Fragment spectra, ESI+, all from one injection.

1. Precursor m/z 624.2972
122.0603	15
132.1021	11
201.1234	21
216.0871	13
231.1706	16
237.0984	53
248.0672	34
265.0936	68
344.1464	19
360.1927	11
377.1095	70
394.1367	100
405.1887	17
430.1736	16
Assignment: Fragments with one fitting formula: 132.1021 C6H14NO2+, 122.0603 C7H8NO+. No formula scored well. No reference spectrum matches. Retention time: 3.1 min.

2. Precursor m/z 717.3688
201.1235	11	C9H17N2O3+
210.0764	12	C10H12NO4+
229.1186	11	C10H17N2O4+
269.1135	48	C12H17N2O5+
281.1135	10	C13H17N2O5+
322.1402	13	C15H20N3O5+
326.2077	14	C16H28N3O4+
340.1508	47	C15H22N3O6+
423.1879	13
451.1829	25
469.1936	100
470.1967	14
568.2621	25	C25H38N5O10+
699.3568	14	C31H51N6O12+ (H2O lost)
Assignment: Ion formula probably C31H53N6O13+. (p = 0.72). Retention time: 3.1 min.

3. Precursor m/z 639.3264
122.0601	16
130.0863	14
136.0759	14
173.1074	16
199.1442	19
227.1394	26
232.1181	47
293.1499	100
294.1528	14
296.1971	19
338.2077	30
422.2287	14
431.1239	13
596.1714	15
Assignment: Fragments with one fitting formula: 173.1074 C11H13N2+, 136.0759 C8H10NO+, 130.0863 C6H12NO2+, 122.0601 C7H8NO+. No formula scored well. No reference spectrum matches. Retention time: 3.1 min.

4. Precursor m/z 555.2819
130.0864	12	C6H12NO2+
190.1227	2
218.1178	23	C13H16NO2+
219.1212	2
229.1549	4	C11H21N2O3+
246.1127	10	C14H16NO3+
263.1391	4
293.1498	100	C15H21N2O4+
294.1533	10
326.2078	13	C16H28N3O4+
327.2112	4
357.1813	12	C20H25N2O4+
374.2079	44	C20H28N3O4+
375.2116	6
Assignment: Ion formula probably C29H39N4O7+. (p = 0.72). Retention time: 3.1 min.

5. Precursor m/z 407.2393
120.0809	7	C8H10N+
128.1071	100	C7H14NO+
130.0864	8	C6H12NO2+
132.1021	4
174.1127	9	C8H16NO3+
210.1126	3
230.1390	3
241.1914	13	C13H25N2O2+
245.1863	19	C12H25N2O3+
269.1863	5	C14H25N2O3+
287.1969	71	C14H27N2O4+
288.2001	6
323.1969	21	C17H27N2O4+ (CH8O4 lost)
353.2075	4
Assignment: Likely formula C18H34N2O8 ([M+H]+, ion C18H35N2O8+). (p = 0.88). Retention time: 3.2 min.

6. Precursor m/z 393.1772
169.0972	2
187.1078	8	C8H15N2O3+
197.0921	15	C9H13N2O3+
248.1395	100	C13H18N3O2+
249.1431	8
276.1344	42	C14H18N3O3+
277.1380	4
304.1293	12	C15H18N3O4+ (C3H7NO2 lost)
375.1665	3
393.1771	7	precursor
Assignment: Ion formula probably C18H25N4O6+. (p = 0.77). Retention time: 3.2 min.

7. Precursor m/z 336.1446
101.0599	6	C5H9O2+
103.0391	11	C4H7O3+
115.0755	7	C6H11O2+
120.0809	47	C8H10N+
123.0805	9	C8H11O+
130.0864	100	C6H12NO2+
131.0897	9
186.0396	6	C7H8NO5+
216.1022	46	C13H14NO2+
222.1125	7	C12H16NO3+
244.0972	16	C14H14NO3+ (C3H8O3 lost)
328.1619	43
329.1655	10
336.1445	29	precursor
Assignment: Composition C17H22NO6+; not identified further. A better scan would help confirm this. (p = 0.94). Retention time: 3.2 min.

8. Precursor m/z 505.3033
116.0707	3
120.0809	4
136.0757	3
182.0815	2
185.1650	16	C10H21N2O+
213.1600	17	C11H21N2O2+
227.1031	4	C10H15N2O4+
229.1551	5	C11H21N2O3+
249.1352	3
263.1395	4
293.1498	87	C15H21N2O4+
294.1532	10
324.2286	100	C17H30N3O3+
325.2319	13
Assignment: Likely formula C26H40N4O6 ([M+H]+, ion C26H41N4O6+). A better scan would help confirm this. (p = 0.73). Retention time: 3.2 min.

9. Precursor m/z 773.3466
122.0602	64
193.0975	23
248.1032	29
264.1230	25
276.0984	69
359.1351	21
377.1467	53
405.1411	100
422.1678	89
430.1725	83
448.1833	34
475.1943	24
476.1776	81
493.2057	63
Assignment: Fragments with one fitting formula: 122.0602 C7H8NO+. No formula scored well. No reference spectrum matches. Retention time: 3.2 min.

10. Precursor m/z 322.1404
116.0707	51	C5H10NO2+
120.0808	7	C8H10N+
128.1072	3
169.0973	18	C8H13N2O2+
197.0922	93	C9H13N2O3+
198.0958	5
219.0771	4
235.1192	3
248.1396	54	C13H18N3O2+ (C2H2O3 lost)
249.1434	5
276.0869	5	C14H14NO5+ (CH6N2 lost)
276.1350	8	C14H18N3O3+ (CH2O2 lost)
294.1450	6	C14H20N3O4+ (CO lost)
322.1402	100	precursor
Assignment: Likely formula C15H19N3O5 ([M+H]+, ion C15H20N3O5+). (p = 0.75). Retention time: 3.4 min.

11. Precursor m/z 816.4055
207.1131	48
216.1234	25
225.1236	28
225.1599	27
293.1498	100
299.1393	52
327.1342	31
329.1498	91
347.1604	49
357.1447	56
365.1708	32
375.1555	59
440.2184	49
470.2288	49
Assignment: No formula scored well. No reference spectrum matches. Retention time: 3.5 min.

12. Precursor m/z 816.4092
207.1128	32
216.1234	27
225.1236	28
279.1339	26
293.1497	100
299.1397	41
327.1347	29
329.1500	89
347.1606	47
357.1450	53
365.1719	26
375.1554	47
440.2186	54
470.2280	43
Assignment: No formula scored well. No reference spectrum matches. Retention time: 3.5 min.

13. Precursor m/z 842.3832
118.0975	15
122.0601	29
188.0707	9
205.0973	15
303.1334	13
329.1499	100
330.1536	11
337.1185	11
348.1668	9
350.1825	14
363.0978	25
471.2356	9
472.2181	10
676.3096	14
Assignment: Fragments with one fitting formula: 122.0601 C7H8NO+, 118.0975 C4H12N3O+. No formula scored well. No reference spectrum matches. Retention time: 3.5 min.

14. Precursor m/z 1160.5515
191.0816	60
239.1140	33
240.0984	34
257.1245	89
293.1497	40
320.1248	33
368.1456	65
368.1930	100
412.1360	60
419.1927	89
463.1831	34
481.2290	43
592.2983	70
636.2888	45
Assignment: No formula scored well. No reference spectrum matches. Retention time: 3.6 min.

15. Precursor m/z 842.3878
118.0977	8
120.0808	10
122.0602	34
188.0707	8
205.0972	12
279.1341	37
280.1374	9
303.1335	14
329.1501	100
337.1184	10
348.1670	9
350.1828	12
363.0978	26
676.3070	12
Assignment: Fragments with one fitting formula: 122.0602 C7H8NO+, 120.0808 C8H10N+, 118.0977 C4H12N3O+. No formula scored well. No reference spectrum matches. Retention time: 3.6 min.

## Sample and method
Organism: Tumebacillus sp. BK434
Acquired on: Q Exactive
Sample: method: C18 reverse phase, positive mode, Q Exactive; material: culture supernatant; strain: Tumebacillus sp. BK434; extract: methanol-water (1:1); medium: R2A
Title: Populus trees 153 microbial isolates
Tags: Populus tree, Plant-microbiome
